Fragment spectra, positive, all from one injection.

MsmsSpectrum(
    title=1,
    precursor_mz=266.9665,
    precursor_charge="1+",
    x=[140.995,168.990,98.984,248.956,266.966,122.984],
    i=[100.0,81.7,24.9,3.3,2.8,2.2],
    ion=["C2H6O5P+","C3H6O6P+ (H3PO4 lost)","H4O4P+","","precursor",""]
)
Likely 2,3-Bisphosphoglyceric acid, O=C(O)C(COP(=O)(O)O)OP(=O)(O)O (C3H8O10P2, [M+H]+). Class: Organic phosphonic acids and derivatives. tR 1.9 min.
Ranked candidates for C3H8O10P2 [M+H]+: 2,3-Bisphosphoglyceric acid, O=C(O)C(COP(=O)(O)O)OP(=O)(O)O, p=0.77 | 1,3-Bisphosphoglyceric acid, O=C(OP(=O)(O)O)C(O)COP(=O)(O)O, p=0.09 | (1,2-dihydroxy-3-oxo-3-phosphonooxypropyl)phosphonic acid, O=C(OP(=O)(O)O)C(O)C(O)P(=O)(O)O, p=0.03 | none of these, p=0.11

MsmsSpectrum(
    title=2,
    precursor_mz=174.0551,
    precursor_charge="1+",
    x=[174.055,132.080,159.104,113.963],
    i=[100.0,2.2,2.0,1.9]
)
Tentative composition C10H8NO2+. tR 2.0 min.

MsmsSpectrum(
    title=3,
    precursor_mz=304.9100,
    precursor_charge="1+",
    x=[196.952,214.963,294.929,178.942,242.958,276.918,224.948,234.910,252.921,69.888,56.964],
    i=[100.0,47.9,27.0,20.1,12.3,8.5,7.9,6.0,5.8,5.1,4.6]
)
Likely inorganic or metal-containing ion. tR 2.0 min.

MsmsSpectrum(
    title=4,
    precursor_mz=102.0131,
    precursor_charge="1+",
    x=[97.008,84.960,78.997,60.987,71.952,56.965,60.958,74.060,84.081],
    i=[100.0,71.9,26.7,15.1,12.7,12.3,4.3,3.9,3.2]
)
Likely inorganic or metal-containing ion. tR 2.0 min.

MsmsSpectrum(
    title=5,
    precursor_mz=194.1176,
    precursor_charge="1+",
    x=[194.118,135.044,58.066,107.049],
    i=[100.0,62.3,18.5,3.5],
    ion=["precursor","C8H7O2+ (C3H9N lost)","C3H8N+","C7H7O+ (C4H9NO lost)"]
)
Tentatively (4-carboxyphenyl)methyl-trimethylazanium, C[N+](C)(C)Cc1ccc(C(=O)O)cc1 (C11H16NO2, [M]+). tR 2.1 min.
Ranked candidates for C11H16NO2 [M]+: (4-carboxyphenyl)methyl-trimethylazanium, C[N+](C)(C)Cc1ccc(C(=O)O)cc1, p=0.58 | (3-carboxyphenyl)methyl-trimethylazanium, C[N+](C)(C)Cc1cccc(C(=O)O)c1, p=0.06 | none of these, p=0.36

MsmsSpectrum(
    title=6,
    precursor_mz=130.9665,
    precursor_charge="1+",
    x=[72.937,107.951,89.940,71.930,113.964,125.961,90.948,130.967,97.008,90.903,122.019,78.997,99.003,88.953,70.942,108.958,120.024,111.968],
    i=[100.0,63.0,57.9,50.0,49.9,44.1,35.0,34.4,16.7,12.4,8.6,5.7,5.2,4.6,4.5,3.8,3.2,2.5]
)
Reads as iron adduct ion (FeC2H5NO2+). tR 2.1 min.

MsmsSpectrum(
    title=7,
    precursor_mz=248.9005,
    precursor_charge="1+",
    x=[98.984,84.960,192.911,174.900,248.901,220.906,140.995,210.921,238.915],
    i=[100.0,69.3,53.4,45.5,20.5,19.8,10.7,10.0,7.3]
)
Likely inorganic or metal-containing ion. tR 2.1 min.

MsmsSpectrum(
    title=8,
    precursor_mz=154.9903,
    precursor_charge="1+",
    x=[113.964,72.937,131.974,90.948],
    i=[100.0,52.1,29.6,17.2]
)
Likely inorganic or metal-containing ion. tR 2.1 min.

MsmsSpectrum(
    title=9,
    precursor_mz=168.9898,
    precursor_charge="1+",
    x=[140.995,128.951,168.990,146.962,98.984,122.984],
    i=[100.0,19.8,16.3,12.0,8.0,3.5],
    ion=["C2H6O5P+ (CO lost)","","precursor","","H4O4P+ (C3H2O2 lost)",""]
)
Ion C3H6O6P+, likely [M+H]+ of C3H5O6P; structure open. tR 2.2 min.
Ranked candidates for C3H5O6P [M+H]+: Phosphonopyruvate, O=C(O)C(=O)CP(=O)(O)O, p=0.08 | Phosphoenolpyruvate, C=C(OP(=O)(O)O)C(=O)O, p=0.05 | 2-[formyloxy(hydroxy)phosphoryl]acetic acid, O=COP(=O)(O)CC(=O)O, p=0.03 | none of these, p=0.84

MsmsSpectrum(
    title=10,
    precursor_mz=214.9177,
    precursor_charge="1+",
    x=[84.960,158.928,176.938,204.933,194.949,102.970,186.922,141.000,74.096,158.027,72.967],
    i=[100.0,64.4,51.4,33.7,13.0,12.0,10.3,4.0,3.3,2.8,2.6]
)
Likely inorganic or metal-containing ion. tR 2.2 min.

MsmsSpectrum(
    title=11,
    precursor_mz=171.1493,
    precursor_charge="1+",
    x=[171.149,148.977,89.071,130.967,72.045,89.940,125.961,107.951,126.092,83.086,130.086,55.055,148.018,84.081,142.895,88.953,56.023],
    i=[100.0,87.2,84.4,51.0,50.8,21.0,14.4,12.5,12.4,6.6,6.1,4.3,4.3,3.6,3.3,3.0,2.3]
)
Tentative composition C9H19N2O+. tR 2.2 min.

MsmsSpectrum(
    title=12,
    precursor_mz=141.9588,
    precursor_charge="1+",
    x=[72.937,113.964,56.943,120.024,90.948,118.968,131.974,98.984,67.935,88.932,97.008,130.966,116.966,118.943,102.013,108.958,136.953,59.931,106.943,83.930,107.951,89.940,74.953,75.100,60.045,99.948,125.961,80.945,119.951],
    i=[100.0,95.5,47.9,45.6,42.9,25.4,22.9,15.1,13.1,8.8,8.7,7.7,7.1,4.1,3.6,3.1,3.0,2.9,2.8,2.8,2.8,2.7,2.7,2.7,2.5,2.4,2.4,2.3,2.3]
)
Likely inorganic or metal-containing ion. tR 2.3 min.

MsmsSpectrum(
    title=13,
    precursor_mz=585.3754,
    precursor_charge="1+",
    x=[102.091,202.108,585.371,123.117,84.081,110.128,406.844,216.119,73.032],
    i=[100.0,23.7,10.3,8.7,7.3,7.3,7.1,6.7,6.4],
    ion=["C5H12NO+","C9H16NO4+","precursor","C9H15+","C5H10N+","","","",""]
)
Tentative composition C30H53N2O9+. tR 2.3 min.
Ranked candidates for C30H52N2O9 [M+H]+: CC1(C)CC(OC(=O)CCC(=O)OC2CC(C)(C)N(CCOC(=O)CCC(=O)O)C(C)(C)C2)CC(C)(C)N1CCO (in silico), p=0.10 | none of these, p=0.90

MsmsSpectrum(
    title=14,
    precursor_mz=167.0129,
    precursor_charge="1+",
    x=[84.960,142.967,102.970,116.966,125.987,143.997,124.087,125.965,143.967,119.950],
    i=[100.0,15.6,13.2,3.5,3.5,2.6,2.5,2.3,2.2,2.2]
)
Reads as calcium adduct ion (CaC5H7N2O2+). tR 2.4 min.

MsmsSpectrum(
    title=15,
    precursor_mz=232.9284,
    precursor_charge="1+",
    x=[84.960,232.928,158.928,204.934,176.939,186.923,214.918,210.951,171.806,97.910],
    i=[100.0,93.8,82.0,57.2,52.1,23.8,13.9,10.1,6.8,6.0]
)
Likely inorganic or metal-containing ion. tR 2.4 min.

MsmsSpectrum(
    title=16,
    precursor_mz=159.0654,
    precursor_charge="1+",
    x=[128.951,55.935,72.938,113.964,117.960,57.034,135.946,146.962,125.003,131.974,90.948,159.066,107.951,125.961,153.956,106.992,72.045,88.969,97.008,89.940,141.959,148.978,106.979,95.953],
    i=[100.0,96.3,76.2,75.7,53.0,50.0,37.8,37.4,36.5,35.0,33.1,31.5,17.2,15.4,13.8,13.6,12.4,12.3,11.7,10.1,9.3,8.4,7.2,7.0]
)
Tentative composition C7H11O4+. This scan alone may not settle the call. Some main peaks are unassigned, so the spectrum may be mixed. tR 2.4 min.

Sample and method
Sample origin: Mus musculus
MS platform: Q Exactive
Preparation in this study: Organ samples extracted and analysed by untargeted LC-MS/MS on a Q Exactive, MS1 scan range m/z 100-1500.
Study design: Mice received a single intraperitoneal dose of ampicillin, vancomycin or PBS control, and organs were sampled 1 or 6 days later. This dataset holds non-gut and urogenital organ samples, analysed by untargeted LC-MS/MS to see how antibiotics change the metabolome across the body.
This injection: sex: female; material: blood
Data set: ABX 3D Mouse Plates 22-28
Repository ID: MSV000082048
